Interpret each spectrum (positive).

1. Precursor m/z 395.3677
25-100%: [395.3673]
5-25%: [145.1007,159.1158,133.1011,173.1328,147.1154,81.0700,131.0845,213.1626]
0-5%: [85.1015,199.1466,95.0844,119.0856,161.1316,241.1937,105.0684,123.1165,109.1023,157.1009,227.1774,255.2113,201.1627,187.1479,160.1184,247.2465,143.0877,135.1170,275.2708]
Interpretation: Tentative composition C29H47+. Likely class: Steroids and steroid derivatives. Estimated probability 0.88. Elutes at 492 s.
Peak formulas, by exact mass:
- 81.0700 C6H9+
- 85.1015 C6H13+
- 95.0844 C7H11+
- 119.0856 C9H11+
- 123.1165 C9H15+
- 131.0845 C10H11+
- 133.1011 C10H13+
- 135.1170 C10H15+
- 145.1007 C11H13+
- 157.1009 C12H13+
- 159.1158 C12H15+
- 161.1316 C12H17+
- 173.1328 C13H17+
- 187.1479 C14H19+
- 201.1627 C15H21+ (C14H26 lost)
- 213.1626 C16H21+ (C13H26 lost)
- 241.1937 C18H25+ (C11H22 lost)
- 255.2113 C19H27+ (C10H20 lost)
- 395.3673 C29H47+ (precursor)
Ranked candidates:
- Ikshusterol, CCC(CCC(C)C1CCC2C3C(O)C=C4CC(O)CCC4(C)C3CCC12C)C(C)C as [M+H-2H2O]+ 0.19
- Stigmast-4-ene-3,6-diol, CCC(CCC(C)C1CCC2C3CC(O)C4=CC(O)CCC4(C)C3CCC12C)C(C)C as [M+H-2H2O]+ 0.04
- CCC(CCC(C)C1CCC2C3C=CC4=CC=CCC4(C)C3CCC12C)C(C)C as [M+H]+ 0.04
- something else 0.73

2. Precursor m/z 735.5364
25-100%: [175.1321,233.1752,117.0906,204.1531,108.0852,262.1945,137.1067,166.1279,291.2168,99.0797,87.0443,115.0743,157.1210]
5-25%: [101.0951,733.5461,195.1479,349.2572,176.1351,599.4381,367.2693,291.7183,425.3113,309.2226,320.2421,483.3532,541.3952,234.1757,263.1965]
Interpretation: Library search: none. Formula: undetermined. Fragments with one fitting formula: 137.1067 C8H13N2+, 87.0443 C4H7O2+. Elutes at 489 s.

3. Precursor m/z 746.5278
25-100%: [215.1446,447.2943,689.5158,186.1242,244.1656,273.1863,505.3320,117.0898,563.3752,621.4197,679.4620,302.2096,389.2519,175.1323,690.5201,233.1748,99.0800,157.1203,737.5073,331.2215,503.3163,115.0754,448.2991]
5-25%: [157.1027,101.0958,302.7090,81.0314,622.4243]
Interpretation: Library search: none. Formula: undetermined. Fragments with one fitting formula: 115.0754 C6H11O2+, 101.0958 C6H13O+. Elutes at 488 s.

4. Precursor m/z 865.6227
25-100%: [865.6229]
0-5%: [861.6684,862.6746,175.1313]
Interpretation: Tentative composition C44H90NaO14+. This ion alone may not settle the call. Elutes at 489 s.

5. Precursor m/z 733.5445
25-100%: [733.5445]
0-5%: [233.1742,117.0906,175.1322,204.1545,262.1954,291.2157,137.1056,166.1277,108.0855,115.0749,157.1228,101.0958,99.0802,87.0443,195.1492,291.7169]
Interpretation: Ion C38H78NaO11+, likely [M+Na]+ of C38H78O11; structure open. Likely class: Organooxygen compounds. This ion alone may not settle the call. Estimated probability 0.81. Elutes at 492 s.
Peak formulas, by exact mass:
- 87.0443 C4H7O2+
- 99.0802 C6H11O+
- 101.0958 C6H13O+
- 115.0749 C6H11O2+
- 117.0906 C6H13O2+
- 157.1228 C9H17O2+
- 175.1322 C9H19O3+
- 233.1742 C12H25O4+
- 291.2157 C15H31O5+
- 733.5445 C38H78NaO11+ (precursor)

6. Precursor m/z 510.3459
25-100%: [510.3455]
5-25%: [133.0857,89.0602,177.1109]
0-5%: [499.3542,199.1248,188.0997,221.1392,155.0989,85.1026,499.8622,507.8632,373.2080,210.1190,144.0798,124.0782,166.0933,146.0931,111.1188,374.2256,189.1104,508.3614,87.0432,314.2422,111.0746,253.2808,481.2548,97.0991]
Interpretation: Tentative composition C25H54NO5P2+. This scan alone may not settle the call. Elutes at 487 s.

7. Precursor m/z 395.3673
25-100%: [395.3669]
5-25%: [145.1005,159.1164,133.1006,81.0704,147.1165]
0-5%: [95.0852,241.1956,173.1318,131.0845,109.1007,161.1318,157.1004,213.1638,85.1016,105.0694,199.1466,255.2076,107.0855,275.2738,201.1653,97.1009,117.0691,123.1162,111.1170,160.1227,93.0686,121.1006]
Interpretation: Tentative composition C29H47+. Likely class: Steroids and steroid derivatives. Estimated probability 0.88. Elutes at 493 s.
Peak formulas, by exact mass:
- 81.0704 C6H9+
- 85.1016 C6H13+
- 95.0852 C7H11+
- 97.1009 C7H13+
- 105.0694 C8H9+
- 107.0855 C8H11+
- 109.1007 C8H13+
- 111.1170 C8H15+
- 117.0691 C9H9+
- 121.1006 C9H13+
- 123.1162 C9H15+
- 131.0845 C10H11+
- 133.1006 C10H13+
- 145.1005 C11H13+
- 147.1165 C11H15+
- 157.1004 C12H13+
- 159.1164 C12H15+
- 161.1318 C12H17+
- 173.1318 C13H17+
- 213.1638 C16H21+ (C13H26 lost)
- 241.1956 C18H25+ (C11H22 lost)
- 275.2738 C20H35+ (C9H12 lost)
- 395.3669 C29H47+ (precursor)
Ranked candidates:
- Ikshusterol, CCC(CCC(C)C1CCC2C3C(O)C=C4CC(O)CCC4(C)C3CCC12C)C(C)C as [M+H-2H2O]+ 0.19
- Stigmast-4-ene-3,6-diol, CCC(CCC(C)C1CCC2C3CC(O)C4=CC(O)CCC4(C)C3CCC12C)C(C)C as [M+H-2H2O]+ 0.04
- CCC(CCC(C)C1CCC2C3C=CC4=CC=CCC4(C)C3CCC12C)C(C)C as [M+H]+ 0.04
- something else 0.73

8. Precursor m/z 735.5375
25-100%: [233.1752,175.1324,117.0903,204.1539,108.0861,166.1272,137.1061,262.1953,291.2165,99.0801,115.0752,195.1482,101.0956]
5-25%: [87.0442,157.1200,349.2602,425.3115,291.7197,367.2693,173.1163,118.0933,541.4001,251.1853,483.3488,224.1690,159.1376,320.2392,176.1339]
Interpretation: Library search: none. Formula: undetermined. Fragments with one fitting formula: 159.1376 C9H19O2+, 115.0752 C6H11O2+, 99.0801 C6H11O+, 87.0442 C4H7O2+. Elutes at 488 s.

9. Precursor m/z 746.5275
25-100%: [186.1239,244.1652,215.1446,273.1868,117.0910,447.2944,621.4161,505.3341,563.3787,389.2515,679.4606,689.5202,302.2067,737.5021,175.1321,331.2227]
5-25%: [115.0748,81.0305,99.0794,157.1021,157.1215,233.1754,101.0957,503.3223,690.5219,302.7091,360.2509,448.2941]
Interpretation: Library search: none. Formula: undetermined. Fragments with one fitting formula: 117.0910 C6H13O2+. Elutes at 490 s.

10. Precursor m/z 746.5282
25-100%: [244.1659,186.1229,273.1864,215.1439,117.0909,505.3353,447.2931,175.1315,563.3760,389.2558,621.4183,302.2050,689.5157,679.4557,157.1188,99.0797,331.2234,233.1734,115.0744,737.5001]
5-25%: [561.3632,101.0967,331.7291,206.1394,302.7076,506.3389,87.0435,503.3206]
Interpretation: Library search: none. Formula: undetermined. Fragments with one fitting formula: 117.0909 C6H13O2+, 87.0435 C4H7O2+. Elutes at 487 s.

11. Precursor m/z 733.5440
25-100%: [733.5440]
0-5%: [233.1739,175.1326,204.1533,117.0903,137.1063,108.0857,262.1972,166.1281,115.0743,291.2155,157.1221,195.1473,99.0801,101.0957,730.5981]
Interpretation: [M+Na]+ of C38H78O11; a weak lead is CCCCCCCCCCCCCCCCCCOCCOCCOCCOCCOCCOCCOCCOCCOCCOCCO or something close to it. Likely class: Organooxygen compounds. This ion alone may not settle the call. Estimated probability 0.50. Elutes at 493 s.
Peak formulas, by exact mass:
- 99.0801 C6H11O+
- 101.0957 C6H13O+
- 115.0743 C6H11O2+
- 117.0903 C6H13O2+
- 157.1221 C9H17O2+
- 175.1326 C9H19O3+
- 233.1739 C12H25O4+
- 291.2155 C15H31O5+
- 733.5440 C38H78NaO11+ (precursor)

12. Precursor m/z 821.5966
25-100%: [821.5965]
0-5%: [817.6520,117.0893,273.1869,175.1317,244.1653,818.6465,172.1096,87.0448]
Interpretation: Tentative composition C42H86NaO13+. This ion alone may not settle the call. Elutes at 491 s.

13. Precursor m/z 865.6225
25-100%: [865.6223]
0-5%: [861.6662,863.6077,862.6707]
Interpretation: Tentative composition C44H90NaO14+. This ion alone may not settle the call. Elutes at 488 s.

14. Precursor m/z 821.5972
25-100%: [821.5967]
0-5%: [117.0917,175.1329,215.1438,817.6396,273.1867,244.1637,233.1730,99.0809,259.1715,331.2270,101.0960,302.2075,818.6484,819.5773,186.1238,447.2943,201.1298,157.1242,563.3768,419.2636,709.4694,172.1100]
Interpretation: Tentative composition C42H86NaO13+. This ion alone may not settle the call. Estimated probability 0.79. Elutes at 493 s.
Peak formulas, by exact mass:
- 99.0809 C6H11O+
- 101.0960 C6H13O+
- 117.0917 C6H13O2+
- 175.1329 C9H19O3+
- 331.2270 C21H31O3+
- 419.2636 C21H39O8+
- 447.2943 C23H43O8+
- 563.3768 C27H56NaO10+
- 709.4694 C34H70NaO13+ (C8H16 lost)
- 821.5967 C42H86NaO13+ (precursor)

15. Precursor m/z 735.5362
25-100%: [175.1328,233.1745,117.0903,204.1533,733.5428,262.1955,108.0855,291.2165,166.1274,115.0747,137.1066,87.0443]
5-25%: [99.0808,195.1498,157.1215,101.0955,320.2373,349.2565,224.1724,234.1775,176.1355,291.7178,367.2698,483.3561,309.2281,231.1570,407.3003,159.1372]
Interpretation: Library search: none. Formula: undetermined. Fragments with one fitting formula: 137.1066 C8H13N2+, 99.0808 C6H11O+, 87.0443 C4H7O2+. Elutes at 490 s.

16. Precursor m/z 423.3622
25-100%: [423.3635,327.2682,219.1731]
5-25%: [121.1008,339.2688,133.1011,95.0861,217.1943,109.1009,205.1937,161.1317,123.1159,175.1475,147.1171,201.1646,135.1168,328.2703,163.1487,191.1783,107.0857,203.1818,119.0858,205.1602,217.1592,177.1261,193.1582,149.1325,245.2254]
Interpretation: Ion C30H47O+, likely [M+H]+ of C30H46O; structure open. Estimated probability 0.84. Elutes at 492 s.
Peak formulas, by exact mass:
- 95.0861 C7H11+
- 107.0857 C8H11+
- 109.1009 C8H13+
- 119.0858 C9H11+
- 121.1008 C9H13+
- 123.1159 C9H15+
- 133.1011 C10H13+
- 135.1168 C10H15+
- 147.1171 C11H15+
- 149.1325 C11H17+
- 161.1317 C12H17+
- 163.1487 C12H19+
- 175.1475 C13H19+
- 191.1783 C14H23+
- 193.1582 C13H21O+
- 217.1592 C15H21O+
- 217.1943 C16H25+
- 219.1731 C15H23O+
- 245.2254 C18H29+ (C12H18O lost)
- 327.2682 C23H35O+ (C7H12 lost)
- 339.2688 C24H35O+ (C6H12 lost)
- 423.3635 C30H47O+ (precursor)

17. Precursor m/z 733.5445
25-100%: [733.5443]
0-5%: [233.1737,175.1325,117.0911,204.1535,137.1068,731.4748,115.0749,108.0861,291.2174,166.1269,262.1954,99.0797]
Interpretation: [M+Na]+ of C38H78O11; a weak lead is CCCCCCCCCCCCCCCCCCOCCOCCOCCOCCOCCOCCOCCOCCOCCOCCO or something close to it. Likely class: Organooxygen compounds. This ion alone may not settle the call. Estimated probability 0.50. Elutes at 494 s.
Peak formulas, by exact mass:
- 99.0797 C6H11O+
- 115.0749 C6H11O2+
- 117.0911 C6H13O2+
- 175.1325 C9H19O3+
- 233.1737 C12H25O4+
- 291.2174 C15H31O5+
- 733.5443 C38H78NaO11+ (precursor)

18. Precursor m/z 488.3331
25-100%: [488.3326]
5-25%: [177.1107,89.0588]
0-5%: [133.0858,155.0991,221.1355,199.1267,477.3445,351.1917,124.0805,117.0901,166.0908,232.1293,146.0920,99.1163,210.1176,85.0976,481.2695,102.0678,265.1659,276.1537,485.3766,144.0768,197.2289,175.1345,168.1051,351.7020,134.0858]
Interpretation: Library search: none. Formula: undetermined. Fragments with one fitting formula: 146.0920 C5H12N3O2+, 133.0858 C6H13O3+, 99.1163 C7H15+. Elutes at 487 s.

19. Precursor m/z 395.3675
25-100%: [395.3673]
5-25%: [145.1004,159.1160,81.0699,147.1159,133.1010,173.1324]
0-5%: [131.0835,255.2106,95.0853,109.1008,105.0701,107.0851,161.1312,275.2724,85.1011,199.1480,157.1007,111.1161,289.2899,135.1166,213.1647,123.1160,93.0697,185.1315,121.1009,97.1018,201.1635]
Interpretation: Tentative composition C29H47+. Likely class: Steroids and steroid derivatives. Estimated probability 0.88. Elutes at 494 s.
Peak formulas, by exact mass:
- 81.0699 C6H9+
- 85.1011 C6H13+
- 93.0697 C7H9+
- 95.0853 C7H11+
- 97.1018 C7H13+
- 105.0701 C8H9+
- 107.0851 C8H11+
- 109.1008 C8H13+
- 111.1161 C8H15+
- 121.1009 C9H13+
- 123.1160 C9H15+
- 133.1010 C10H13+
- 135.1166 C10H15+
- 145.1004 C11H13+
- 147.1159 C11H15+
- 157.1007 C12H13+
- 159.1160 C12H15+
- 161.1312 C12H17+
- 173.1324 C13H17+
- 185.1315 C14H17+
- 199.1480 C15H19+ (C14H28 lost)
- 201.1635 C15H21+ (C14H26 lost)
- 255.2106 C19H27+ (C10H20 lost)
- 275.2724 C20H35+ (C9H12 lost)
- 395.3673 C29H47+ (precursor)
Ranked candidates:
- Ikshusterol, CCC(CCC(C)C1CCC2C3C(O)C=C4CC(O)CCC4(C)C3CCC12C)C(C)C as [M+H-2H2O]+ 0.19
- Stigmast-4-ene-3,6-diol, CCC(CCC(C)C1CCC2C3CC(O)C4=CC(O)CCC4(C)C3CCC12C)C(C)C as [M+H-2H2O]+ 0.04
- CCC(CCC(C)C1CCC2C3C=CC4=CC=CCC4(C)C3CCC12C)C(C)C as [M+H]+ 0.04
- something else 0.73
